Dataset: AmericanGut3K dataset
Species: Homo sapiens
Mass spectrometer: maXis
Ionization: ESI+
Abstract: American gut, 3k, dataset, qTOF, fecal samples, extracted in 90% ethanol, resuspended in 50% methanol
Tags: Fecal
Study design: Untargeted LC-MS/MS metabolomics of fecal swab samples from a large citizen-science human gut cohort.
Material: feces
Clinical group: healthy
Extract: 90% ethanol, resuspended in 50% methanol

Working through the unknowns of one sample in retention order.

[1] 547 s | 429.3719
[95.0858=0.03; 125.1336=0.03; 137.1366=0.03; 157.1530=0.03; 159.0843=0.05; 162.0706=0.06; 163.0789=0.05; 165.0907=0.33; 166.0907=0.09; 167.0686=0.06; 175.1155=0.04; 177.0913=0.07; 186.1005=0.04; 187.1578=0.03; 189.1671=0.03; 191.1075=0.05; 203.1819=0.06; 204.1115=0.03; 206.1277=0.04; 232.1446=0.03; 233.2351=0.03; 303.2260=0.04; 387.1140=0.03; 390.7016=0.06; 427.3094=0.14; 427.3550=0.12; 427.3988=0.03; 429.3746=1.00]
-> The ion is C29H49O2+.

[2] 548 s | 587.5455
[87.0462=0.03; 99.0763=0.05; 117.0923=0.17; 142.0060=0.02; 146.1136=0.03; 175.1327=0.31; 176.1385=0.05; 183.9923=0.03; 190.9092=0.02; 204.1582=0.03; 233.1746=0.08; 243.9365=0.02; 245.9324=0.02; 287.2428=0.02; 305.2477=0.05 [C20H33O2+]; 306.2489=0.03; 321.2727=0.02; 347.1674=0.03; 349.2592=0.03; 382.7526=0.02; 472.3423=0.02; 476.0052=0.03; 558.0140=0.04; 575.6645=0.04; 584.4245=0.03; 585.0731=0.03; 585.5530=0.02; 587.5485=1.00 [C36H72N2NaO2+ precursor]]
-> Ion formula probably C36H72N2NaO2+. This ion alone may not settle the call.

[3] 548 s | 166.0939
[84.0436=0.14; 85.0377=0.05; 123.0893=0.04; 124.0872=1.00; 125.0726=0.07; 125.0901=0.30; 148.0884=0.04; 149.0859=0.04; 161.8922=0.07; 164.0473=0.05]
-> C10H13O2+; most likely C10H12O2 as [M+H]+. No structure assigned. The selected precursor is its M+1 isotope peak.

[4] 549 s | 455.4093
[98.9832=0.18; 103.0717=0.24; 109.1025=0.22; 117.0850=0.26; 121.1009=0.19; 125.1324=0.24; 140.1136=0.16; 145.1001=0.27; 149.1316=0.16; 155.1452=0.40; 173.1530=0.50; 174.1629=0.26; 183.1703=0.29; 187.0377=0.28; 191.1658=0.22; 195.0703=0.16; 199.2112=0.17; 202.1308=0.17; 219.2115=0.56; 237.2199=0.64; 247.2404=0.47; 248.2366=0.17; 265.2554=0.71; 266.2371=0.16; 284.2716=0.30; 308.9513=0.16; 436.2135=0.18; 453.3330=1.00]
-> Ion formula probably C28H55O4+.

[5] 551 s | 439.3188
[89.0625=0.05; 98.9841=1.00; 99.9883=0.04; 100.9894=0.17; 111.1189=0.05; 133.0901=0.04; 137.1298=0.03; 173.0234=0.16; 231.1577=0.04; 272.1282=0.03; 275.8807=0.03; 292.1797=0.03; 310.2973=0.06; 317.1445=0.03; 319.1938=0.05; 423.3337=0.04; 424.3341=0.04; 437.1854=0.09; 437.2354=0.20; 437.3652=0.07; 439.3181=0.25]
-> Ion formula probably C27H44NaO3+. This ion alone may not settle the call.

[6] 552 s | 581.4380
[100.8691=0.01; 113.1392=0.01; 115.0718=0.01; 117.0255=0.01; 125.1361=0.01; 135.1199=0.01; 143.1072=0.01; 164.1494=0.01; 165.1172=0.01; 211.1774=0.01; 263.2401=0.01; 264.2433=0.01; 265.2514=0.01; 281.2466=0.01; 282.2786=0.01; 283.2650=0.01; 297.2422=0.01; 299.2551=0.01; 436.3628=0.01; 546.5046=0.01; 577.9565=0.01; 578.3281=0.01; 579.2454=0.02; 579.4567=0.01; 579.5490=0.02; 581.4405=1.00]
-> Ion formula probably C32H62NaO7+. This scan alone may not settle the call.

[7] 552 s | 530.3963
[101.0709=0.04; 121.0691=0.03; 133.0867=0.03; 136.0848=0.04; 152.0768=0.02; 164.0836=0.28 [C10H12O2+•]; 165.0906=0.50 [C10H13O2+]; 166.0975=0.04; 174.1052=0.03; 190.8947=0.03; 191.9029=0.03; 205.1230=0.06 [C13H17O2+]; 249.1840=0.03; 265.1055=0.14 [C15H16NNaO2+•]; 273.1908=0.03; 289.1291=0.03; 293.1705=0.02; 315.0984=0.03; 412.2377=0.03; 422.2818=0.04; 428.7866=0.02; 430.3252=0.02; 430.3811=1.00 [C29H50O2+•]; 431.3843=0.40; 432.3979=0.06; 433.3907=0.05; 513.3979=0.04; 528.3552=0.02]
-> Ion formula probably C34H53NNaO2+. This ion alone may not settle the call.

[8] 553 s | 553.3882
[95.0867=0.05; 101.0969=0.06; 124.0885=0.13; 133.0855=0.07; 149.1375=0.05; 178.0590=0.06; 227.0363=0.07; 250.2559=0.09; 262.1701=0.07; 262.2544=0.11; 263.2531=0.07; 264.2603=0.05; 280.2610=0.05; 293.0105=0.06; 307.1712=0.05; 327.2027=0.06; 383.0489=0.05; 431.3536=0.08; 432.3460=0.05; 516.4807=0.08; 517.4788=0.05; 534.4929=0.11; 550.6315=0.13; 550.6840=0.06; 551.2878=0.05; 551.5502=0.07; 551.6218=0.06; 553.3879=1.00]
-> The ion is C33H54NaO5+. This ion alone may not settle the call.

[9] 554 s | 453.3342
[98.9845=0.05; 173.1622=0.01; 174.1088=0.01; 177.0530=0.01; 187.0378=0.50 [C11H7O3+]; 188.0377=0.09; 205.0462=0.04; 221.0975=0.02; 239.9716=0.01; 435.3625=0.02; 453.3337=1.00 [C30H45O3+ precursor]]
-> The ion is C30H45O3+. This scan alone may not settle the call.

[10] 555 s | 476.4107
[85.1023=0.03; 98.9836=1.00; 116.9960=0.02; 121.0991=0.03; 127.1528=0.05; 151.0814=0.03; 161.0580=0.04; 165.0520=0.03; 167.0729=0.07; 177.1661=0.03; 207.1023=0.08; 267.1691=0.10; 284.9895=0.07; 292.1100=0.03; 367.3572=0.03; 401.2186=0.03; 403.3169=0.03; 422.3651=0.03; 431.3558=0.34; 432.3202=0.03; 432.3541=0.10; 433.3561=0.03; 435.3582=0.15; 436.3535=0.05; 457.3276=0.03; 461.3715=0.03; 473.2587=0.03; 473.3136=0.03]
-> Ion formula probably C30H54NO3+. This scan alone may not settle the call. Some main peaks are unassigned, so the spectrum may be mixed.

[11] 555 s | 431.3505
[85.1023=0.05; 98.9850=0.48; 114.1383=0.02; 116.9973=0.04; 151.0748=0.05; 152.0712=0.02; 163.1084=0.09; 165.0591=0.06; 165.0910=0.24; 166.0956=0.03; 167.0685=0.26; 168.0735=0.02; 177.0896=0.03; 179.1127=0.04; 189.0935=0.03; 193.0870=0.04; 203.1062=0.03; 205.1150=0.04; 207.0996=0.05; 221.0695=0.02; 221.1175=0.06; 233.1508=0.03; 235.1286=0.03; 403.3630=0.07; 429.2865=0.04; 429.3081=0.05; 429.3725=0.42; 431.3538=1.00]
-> Ion formula probably C28H47O3+. This scan alone may not settle the call.

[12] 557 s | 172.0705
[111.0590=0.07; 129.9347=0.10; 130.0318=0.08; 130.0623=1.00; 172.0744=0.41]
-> Ion formula probably C6H10N3O3+.

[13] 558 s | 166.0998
[84.0453=0.05; 85.0521=0.01; 94.0668=0.02; 107.0864=0.01; 123.9770=0.01; 124.0873=0.59 [C6H10N3+]; 125.0716=0.06 [C6H9N2O+]; 125.0902=0.02; 148.0866=0.03 [C8H10N3+]; 166.0981=1.00 [C8H12N3O+ precursor]]
-> C8H12N3O+; most likely C8H11N3O as [M+H]+. No structure assigned.
Possible structures for C8H11N3O [M+H]+ (probability): 0.08 CC(=O)Nc1ccc(C)c(N)n1 (in silico) | 0.08 N-(2,4-diaminophenyl)acetamide, CC(=O)Nc1ccc(N)cc1N | 0.04 CC(=O)Nc1nc(N)ccc1C (in silico) | 0.04 CC(=O)Nc1cc(C)cc(N)n1 (in silico) | 0.76 other

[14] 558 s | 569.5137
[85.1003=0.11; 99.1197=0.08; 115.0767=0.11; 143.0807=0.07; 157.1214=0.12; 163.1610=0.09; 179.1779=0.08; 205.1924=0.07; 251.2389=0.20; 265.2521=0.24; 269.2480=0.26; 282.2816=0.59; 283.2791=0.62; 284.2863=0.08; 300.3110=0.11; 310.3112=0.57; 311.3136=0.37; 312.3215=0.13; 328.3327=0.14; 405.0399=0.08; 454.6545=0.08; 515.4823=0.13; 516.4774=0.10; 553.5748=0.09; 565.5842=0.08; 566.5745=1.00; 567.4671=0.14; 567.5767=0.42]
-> Ion formula probably C35H69O5+. Some main peaks are unassigned, so the spectrum may be mixed.

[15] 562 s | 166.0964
[79.0810=0.01; 83.0609=0.02 [C4H7N2+]; 84.0452=0.03 [C4H6NO+]; 85.0379=0.01; 91.0555=0.01; 106.0624=0.02; 108.0413=0.01; 123.0722=0.01; 123.0922=0.02 [C7H11N2+]; 124.0865=0.41 [C6H10N3+]; 125.0754=0.05; 126.0865=0.02; 148.0844=0.01; 149.0747=0.01; 150.0711=0.01; 151.0237=0.01; 162.0342=0.01; 166.0983=1.00 [C8H12N3O+ precursor]]
-> C8H12N3O+; most likely C8H11N3O as [M+H]+. No structure assigned. This scan alone may not settle the call.

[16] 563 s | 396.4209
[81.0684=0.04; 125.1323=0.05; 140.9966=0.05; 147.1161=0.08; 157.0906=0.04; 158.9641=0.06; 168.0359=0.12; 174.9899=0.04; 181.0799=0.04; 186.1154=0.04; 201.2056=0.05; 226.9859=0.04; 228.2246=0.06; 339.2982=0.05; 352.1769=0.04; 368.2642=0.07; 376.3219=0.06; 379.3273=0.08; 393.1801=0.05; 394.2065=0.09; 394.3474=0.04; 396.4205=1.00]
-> Ion formula probably C26H54NO+. This scan alone may not settle the call.

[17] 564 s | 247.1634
[124.0874=1.00; 125.0895=0.18; 144.0788=0.08; 145.0902=0.07; 148.0763=0.06 [C9H10NO+]; 190.0949=0.06; 202.0628=0.08; 205.0634=0.05; 205.1088=0.06; 218.1311=0.07; 247.1630=0.08 [C11H23N2O4+ precursor]]
-> Ion formula probably C11H23N2O4+. This scan alone may not settle the call.

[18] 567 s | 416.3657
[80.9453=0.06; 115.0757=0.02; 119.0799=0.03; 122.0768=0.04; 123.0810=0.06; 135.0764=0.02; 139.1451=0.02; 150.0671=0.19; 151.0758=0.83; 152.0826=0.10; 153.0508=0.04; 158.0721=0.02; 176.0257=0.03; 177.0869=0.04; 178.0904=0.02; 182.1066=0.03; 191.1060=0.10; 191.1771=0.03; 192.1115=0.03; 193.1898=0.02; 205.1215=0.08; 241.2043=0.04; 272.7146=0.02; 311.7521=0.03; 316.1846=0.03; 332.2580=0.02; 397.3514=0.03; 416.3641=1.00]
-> Low-mass fragments fit 151.0758 C9H11O2+, 123.0810 C8H11O+. Formula: undetermined. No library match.

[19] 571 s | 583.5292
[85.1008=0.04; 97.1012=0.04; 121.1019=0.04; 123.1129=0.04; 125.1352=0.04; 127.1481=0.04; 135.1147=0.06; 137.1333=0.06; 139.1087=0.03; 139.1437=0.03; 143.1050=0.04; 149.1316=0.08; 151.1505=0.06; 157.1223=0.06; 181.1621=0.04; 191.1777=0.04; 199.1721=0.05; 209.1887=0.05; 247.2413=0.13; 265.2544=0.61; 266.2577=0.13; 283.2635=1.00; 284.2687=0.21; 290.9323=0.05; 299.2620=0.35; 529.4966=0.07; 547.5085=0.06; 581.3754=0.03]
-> C36H71O5+; most likely C36H70O5 as [M+H]+. No structure assigned.
